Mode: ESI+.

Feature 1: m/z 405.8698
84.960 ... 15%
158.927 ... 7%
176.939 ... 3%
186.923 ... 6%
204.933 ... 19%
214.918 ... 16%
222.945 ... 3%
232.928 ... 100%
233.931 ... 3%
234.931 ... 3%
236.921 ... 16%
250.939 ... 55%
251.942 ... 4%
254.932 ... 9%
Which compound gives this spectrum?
Reads as inorganic or metal-containing ion. Estimated probability 0.80. Retention 505 s.

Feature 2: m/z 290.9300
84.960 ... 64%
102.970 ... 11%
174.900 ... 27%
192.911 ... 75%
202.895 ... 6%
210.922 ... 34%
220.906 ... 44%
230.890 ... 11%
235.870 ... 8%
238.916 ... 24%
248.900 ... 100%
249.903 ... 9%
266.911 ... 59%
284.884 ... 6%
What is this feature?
Reads as inorganic or metal-containing ion. Estimated probability 0.80. Retention 514 s.

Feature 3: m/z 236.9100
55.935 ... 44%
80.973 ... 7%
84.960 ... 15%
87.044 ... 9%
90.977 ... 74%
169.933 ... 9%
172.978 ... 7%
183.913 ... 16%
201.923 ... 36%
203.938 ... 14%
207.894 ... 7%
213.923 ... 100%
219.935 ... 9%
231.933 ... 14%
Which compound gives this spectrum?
Reads as inorganic or metal-containing ion. Estimated probability 0.80. Retention 543 s.

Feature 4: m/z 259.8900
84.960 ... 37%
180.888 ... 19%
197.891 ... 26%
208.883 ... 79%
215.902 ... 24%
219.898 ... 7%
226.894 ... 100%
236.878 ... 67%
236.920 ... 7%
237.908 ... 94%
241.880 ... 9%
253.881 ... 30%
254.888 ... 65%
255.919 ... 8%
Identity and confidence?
Reads as inorganic or metal-containing ion. Estimated probability 0.80. Retention 520 s.

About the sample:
Source given for the study: environmental samples
Acquired on: Q Exactive
Preparation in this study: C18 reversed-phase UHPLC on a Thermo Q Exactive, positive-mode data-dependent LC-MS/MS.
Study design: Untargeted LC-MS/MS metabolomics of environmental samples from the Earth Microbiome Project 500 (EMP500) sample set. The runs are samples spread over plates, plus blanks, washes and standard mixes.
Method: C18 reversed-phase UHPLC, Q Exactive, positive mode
Data set: EMP 500 Metabolomics
Tags: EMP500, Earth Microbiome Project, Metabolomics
